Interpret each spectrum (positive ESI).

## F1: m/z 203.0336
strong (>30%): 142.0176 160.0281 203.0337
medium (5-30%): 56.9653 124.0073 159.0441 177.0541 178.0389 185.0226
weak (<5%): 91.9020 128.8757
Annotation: Reads as calcium adduct ion (CaC5H11N2O4+). (p = 0.81). Retention 1.2 min.

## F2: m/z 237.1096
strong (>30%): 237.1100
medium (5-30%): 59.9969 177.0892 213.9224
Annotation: Best ion formula, uncertain: C11H18NaO4+. (p = 0.84). Retention 1.3 min.
Fragment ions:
- 237.1100: C11H18NaO4+ (precursor)
- 177.0892: C9H14NaO2+
Ranked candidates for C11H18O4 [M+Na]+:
- 4-acetoxy-2-hydroxy-2,6,6-trimethylcyclohexanone, CC(=O)OC1CC(C)(C)C(=O)C(C)(O)C1 (7%)
- [(Z)-7-acetyloxyhept-4-enyl] acetate, CC(=O)OCCC=CCCCOC(C)=O (4%)
- something else (89%)

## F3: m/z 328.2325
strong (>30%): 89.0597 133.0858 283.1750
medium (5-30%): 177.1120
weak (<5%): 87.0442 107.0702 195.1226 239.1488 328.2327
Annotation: Tentatively CCOCCOCCOCCOCCOCCOCCO (C14H30O7, [M+NH4]+). (p = 0.63). Retention 1.5 min.
Fragment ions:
- 328.2327: C14H34NO7+ (precursor)
- 283.1750: C12H27O7+
- 177.1120: C8H17O4+
- 133.0858: C6H13O3+
- 89.0597: C4H9O2+
Ranked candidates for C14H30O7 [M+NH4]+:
- CCOCCOCCOCCOCCOCCOCCO (63%)
- something else (37%)

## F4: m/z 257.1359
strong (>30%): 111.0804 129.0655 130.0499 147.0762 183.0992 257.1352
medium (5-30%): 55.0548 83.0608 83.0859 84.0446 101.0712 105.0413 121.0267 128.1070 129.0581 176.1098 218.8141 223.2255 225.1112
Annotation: The ion is C11H22NaO5+. A better scan would help confirm this. Retention 1.5 min.

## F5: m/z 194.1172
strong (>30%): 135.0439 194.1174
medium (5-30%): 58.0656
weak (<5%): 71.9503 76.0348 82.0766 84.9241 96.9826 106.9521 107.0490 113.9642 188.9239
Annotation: Ion C11H16NO2+, likely [M]+ of C11H16NO2; structure open. (p = 0.87). Retention 1.6 min.
Fragment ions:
- 194.1174: C11H16NO2+ (precursor)
- 135.0439: C8H7O2+
- 107.0490: C7H7O+
- 58.0656: C3H8N+
Ranked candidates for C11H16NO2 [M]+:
- (4-carboxyphenyl)methyl-trimethylazanium, C[N+](C)(C)Cc1ccc(C(=O)O)cc1 (51%)
- (3-carboxyphenyl)methyl-trimethylazanium, C[N+](C)(C)Cc1cccc(C(=O)O)c1 (6%)
- something else (43%)

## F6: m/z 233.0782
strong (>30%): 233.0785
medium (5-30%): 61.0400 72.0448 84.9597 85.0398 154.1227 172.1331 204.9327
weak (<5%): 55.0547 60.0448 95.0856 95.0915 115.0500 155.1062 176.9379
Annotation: Likely inorganic or metal-containing ion. A better scan would help confirm this. (p = 0.78). Retention 1.7 min.

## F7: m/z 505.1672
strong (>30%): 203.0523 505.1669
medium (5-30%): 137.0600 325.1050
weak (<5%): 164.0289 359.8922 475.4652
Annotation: [M+Na]+ of C23H30O11; a weak lead is Hovetrichoside A, COc1cc(C(CO)C(OC2OC(CO)C(O)C(O)C2O)c2ccc(O)c(OC)c2)ccc1O or something close to it. (p = 0.60). Retention 1.7 min.
Fragment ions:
- 505.1669: C23H30NaO11+ (precursor)
- 325.1050: C17H18NaO5+
- 203.0523: C6H12NaO6+
- 137.0600: C8H9O2+
Ranked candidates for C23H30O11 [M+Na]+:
- Hovetrichoside A, COc1cc(C(CO)C(OC2OC(CO)C(O)C(O)C2O)c2ccc(O)c(OC)c2)ccc1O (60%)
- something else (40%)

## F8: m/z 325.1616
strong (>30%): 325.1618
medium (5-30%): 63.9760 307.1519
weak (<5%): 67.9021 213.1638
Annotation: Best ion formula, uncertain: C15H26NaO6+. A better scan would help confirm this. Retention 1.8 min.

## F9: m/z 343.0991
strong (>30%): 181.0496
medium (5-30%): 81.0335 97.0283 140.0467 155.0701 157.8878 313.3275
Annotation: Tentative formulas, best first: C19H19O4S+ (score 0.80, explains 82%); C13H20NaO9+ (score 0.12, explains 82%). If C19H19O4S+: assigned ions: 181.0496 C9H9O4+, 155.0701 C8H11O3+, 97.0283 C5H5O2+, 81.0335 C5H5O+. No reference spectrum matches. Retention 1.8 min.

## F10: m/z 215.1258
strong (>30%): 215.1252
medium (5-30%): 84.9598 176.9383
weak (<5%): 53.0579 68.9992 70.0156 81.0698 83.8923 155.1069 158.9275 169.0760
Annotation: Likely inorganic or metal-containing ion. A better scan would help confirm this. (p = 0.78). Retention 1.9 min.

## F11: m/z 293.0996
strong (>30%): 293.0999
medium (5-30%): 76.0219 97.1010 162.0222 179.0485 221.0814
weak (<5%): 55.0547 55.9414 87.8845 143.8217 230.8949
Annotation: Fragments with one fitting formula: 97.1010 C7H13+, 55.0547 C4H7+. Formula: undetermined. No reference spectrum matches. Retention 1.9 min.

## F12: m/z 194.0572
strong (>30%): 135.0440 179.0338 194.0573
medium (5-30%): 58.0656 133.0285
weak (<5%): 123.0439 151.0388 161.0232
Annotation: Reads as calcium adduct ion (CaC4H14N2O4+). (p = 0.63). Retention 2.0 min.

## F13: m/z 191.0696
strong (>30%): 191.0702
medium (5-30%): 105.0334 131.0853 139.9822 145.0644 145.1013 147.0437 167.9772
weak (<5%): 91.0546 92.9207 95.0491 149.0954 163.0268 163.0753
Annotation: The ion is C11H11O3+. A better scan would help confirm this. (p = 0.92). Retention 2.0 min.
Fragment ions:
- 191.0702: C11H11O3+ (precursor)
- 163.0753: C10H11O2+
- 147.0437: C9H7O2+
- 145.0644: C10H9O+
- 105.0334: C7H5O+
- 95.0491: C6H7O+
- 91.0546: C7H7+

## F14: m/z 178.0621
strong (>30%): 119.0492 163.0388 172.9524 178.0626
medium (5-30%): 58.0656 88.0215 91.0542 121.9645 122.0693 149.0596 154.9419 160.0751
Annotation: Reads as calcium adduct ion (CaC4H14N2O3+). (p = 0.57). Retention 2.0 min.

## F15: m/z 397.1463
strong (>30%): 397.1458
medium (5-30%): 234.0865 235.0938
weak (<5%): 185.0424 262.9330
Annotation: [M+Na]+ of C17H26O9; a weak lead is Dihydrosyringin, COc1cc(CCCO)cc(OC)c1OC1OC(CO)C(O)C(O)C1O or something close to it. (p = 0.53). Retention 2.1 min.
Fragment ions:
- 397.1458: C17H26NaO9+ (precursor)
- 235.0938: C11H16NaO4+
- 234.0865: C11H15NaO4+•
- 185.0424: C6H10NaO5+
Ranked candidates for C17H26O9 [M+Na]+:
- Dihydrosyringin, COc1cc(CCCO)cc(OC)c1OC1OC(CO)C(O)C(O)C1O (53%)
- something else (47%)

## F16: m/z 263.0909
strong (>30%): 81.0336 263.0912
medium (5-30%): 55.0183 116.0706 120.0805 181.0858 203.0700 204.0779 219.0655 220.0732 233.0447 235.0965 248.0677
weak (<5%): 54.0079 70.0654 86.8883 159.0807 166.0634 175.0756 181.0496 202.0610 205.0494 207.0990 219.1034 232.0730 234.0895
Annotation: Neutral losses: CO to 235.0965. Fragments with one fitting formula: 120.0805 C8H10N+, 116.0706 C5H10NO2+, 81.0336 C5H5O+, 55.0183 C3H3O+. Formula: undetermined. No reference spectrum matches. Retention 2.1 min.

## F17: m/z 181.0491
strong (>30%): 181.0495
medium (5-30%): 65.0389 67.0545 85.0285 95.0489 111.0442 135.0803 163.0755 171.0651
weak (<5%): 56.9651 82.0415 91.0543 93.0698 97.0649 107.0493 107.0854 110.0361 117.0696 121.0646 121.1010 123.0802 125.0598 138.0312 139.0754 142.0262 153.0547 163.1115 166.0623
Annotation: The ion is C9H9O4+. (p = 1.00). Retention 2.1 min.
Fragment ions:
- 181.0495: C9H9O4+ (precursor)
- 153.0547: C8H9O3+
- 142.0262: C6H6O4+•
- 138.0312: C7H6O3+•
- 125.0598: C7H9O2+
- 111.0442: C6H7O2+
- 110.0361: C6H6O2+•
- 107.0493: C7H7O+
- 97.0649: C6H9O+
- 95.0489: C6H7O+
- 93.0698: C7H9+
- 91.0543: C7H7+
- 85.0285: C4H5O2+
- 67.0545: C5H7+
- 65.0389: C5H5+

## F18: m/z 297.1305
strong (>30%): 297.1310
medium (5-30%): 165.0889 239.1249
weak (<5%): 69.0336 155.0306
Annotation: Best ion formula, uncertain: C13H22NaO6+. (p = 0.81). Retention 2.1 min.
Fragment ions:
- 297.1310: C13H22NaO6+ (precursor)
- 239.1249: C11H20NaO4+
- 165.0889: C8H14NaO2+
- 155.0306: C5H8NaO4+
- 69.0336: C4H5O+

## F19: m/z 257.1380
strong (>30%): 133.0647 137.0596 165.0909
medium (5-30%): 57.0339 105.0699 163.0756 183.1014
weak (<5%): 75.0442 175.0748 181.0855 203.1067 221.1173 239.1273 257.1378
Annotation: Tentatively 2-[4-(3-Hydroxypropyl)-2-methoxyphenoxy]-1,3-propanediol, COc1cc(CCCO)ccc1OC(CO)CO (C13H20O5, [M+H]+). Likely class: Phenol ethers. (p = 0.65). Retention 2.1 min.
Fragment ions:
- 257.1378: C13H21O5+ (precursor)
- 183.1014: C10H15O3+
- 175.0748: C11H11O2+
- 165.0909: C10H13O2+
- 163.0756: C10H11O2+
- 137.0596: C8H9O2+
- 133.0647: C9H9O+
- 105.0699: C8H9+
- 57.0339: C3H5O+
Ranked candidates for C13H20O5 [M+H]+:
- 2-[4-(3-Hydroxypropyl)-2-methoxyphenoxy]-1,3-propanediol, COc1cc(CCCO)ccc1OC(CO)CO (65%)
- something else (35%)

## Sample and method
Organism: Homo sapiens
Mass spectrometer: Q Exactive
Preparation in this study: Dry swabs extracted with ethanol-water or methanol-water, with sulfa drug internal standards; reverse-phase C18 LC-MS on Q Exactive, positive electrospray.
Material: skin swab
Clinical group: Staphylococcus aureus device infection
Method: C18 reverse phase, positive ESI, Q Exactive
Time: day 14
Treatment: bacteriophage therapy with antibiotics
Extract: ethanol-water (1:1)
Data set: Bacteriophage
MassIVE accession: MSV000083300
